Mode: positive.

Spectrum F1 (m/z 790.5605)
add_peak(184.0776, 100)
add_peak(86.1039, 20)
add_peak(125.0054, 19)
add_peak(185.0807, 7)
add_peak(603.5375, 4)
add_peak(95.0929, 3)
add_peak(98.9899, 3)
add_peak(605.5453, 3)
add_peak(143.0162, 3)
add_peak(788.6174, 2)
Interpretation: Probably PC 34:2;O2, C42H80NO10P, as [M+H]+. This scan alone may not settle the call. Estimated probability 0.70. tR 4.5 min.

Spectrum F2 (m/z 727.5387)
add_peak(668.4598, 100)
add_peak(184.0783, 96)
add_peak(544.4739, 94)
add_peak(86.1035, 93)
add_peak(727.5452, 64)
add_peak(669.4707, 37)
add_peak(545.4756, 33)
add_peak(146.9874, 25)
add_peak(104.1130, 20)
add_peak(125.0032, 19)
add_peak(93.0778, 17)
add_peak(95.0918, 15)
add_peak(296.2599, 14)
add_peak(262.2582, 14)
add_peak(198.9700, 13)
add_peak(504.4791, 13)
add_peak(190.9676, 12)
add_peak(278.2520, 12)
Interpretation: Ion formula probably C38H77N2NaO7P+. Estimated probability 0.51. tR 4.5 min.

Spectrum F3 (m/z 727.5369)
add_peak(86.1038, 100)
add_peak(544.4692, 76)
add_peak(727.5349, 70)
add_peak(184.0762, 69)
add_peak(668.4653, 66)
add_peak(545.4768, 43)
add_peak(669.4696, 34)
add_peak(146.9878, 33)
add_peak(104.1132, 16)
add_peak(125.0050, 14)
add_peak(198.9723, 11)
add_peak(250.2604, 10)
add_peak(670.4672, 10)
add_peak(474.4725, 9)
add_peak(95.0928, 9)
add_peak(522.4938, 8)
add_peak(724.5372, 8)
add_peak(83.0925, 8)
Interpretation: Fragment formulas: 668.4653 C35H68NNaO7P+, 474.4725 C32H60NO+, 184.0762 C12H10NO+. Ion formula probably C38H77N2NaO7P+. Estimated probability 0.51. tR 4.6 min.

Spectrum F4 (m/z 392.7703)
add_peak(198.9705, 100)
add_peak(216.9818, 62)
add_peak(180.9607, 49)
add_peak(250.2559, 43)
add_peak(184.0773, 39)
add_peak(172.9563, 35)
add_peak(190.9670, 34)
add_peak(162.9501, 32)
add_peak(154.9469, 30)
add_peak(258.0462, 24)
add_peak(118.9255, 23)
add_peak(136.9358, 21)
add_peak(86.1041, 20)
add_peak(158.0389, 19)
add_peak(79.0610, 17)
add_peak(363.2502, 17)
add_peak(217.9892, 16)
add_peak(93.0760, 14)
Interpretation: Likely inorganic or metal-containing ion. Estimated probability 0.80. tR 4.6 min.

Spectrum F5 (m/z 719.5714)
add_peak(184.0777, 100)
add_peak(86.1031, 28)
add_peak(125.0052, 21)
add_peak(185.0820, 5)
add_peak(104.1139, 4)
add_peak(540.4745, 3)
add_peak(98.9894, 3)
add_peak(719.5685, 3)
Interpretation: Likely formula C39H79N2O7P ([M+H]+, ion C39H80N2O7P+). This scan alone may not settle the call. Estimated probability 0.74. tR 4.6 min.

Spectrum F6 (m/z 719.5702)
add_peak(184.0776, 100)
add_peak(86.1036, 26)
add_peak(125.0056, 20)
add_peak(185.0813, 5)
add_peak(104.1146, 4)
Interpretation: Likely formula C39H79N2O7P ([M+H]+, ion C39H80N2O7P+). Estimated probability 0.83. tR 4.7 min.

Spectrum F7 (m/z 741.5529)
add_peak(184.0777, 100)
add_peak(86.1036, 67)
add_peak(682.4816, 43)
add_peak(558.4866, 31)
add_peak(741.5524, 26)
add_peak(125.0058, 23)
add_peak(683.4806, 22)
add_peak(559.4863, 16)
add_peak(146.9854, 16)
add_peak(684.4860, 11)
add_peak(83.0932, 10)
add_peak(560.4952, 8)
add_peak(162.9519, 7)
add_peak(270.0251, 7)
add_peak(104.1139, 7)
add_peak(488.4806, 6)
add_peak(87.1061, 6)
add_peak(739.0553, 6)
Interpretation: Fragment formulas: 683.4806 C35H69N2NaO7P+, 682.4816 C36H70NNaO7P+, 184.0777 C12H10NO+, 146.9854 C4H4O4P+. Ion formula probably C39H79N2NaO7P+. Estimated probability 0.58. tR 4.8 min.

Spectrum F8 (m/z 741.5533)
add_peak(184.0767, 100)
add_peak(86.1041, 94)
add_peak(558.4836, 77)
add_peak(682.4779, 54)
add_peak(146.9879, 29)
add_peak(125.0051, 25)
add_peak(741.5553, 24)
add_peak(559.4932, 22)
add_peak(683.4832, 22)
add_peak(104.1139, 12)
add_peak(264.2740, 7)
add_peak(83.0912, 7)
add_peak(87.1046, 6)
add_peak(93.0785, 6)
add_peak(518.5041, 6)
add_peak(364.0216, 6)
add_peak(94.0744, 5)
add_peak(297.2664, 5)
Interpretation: Ion formula probably C39H79N2NaO7P+. Estimated probability 0.58. tR 4.8 min.

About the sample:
Organism or sample type: Mus musculus
Instrument: impact
Sample metadata: time: 8 weeks post-infection; extract: organic (dichloromethane:methanol 3:1); treatment: uninfected control; material: ear tissue, lesion-adjacent edge or matched edge
Dataset: Leishmania major ear infection Apr 2017
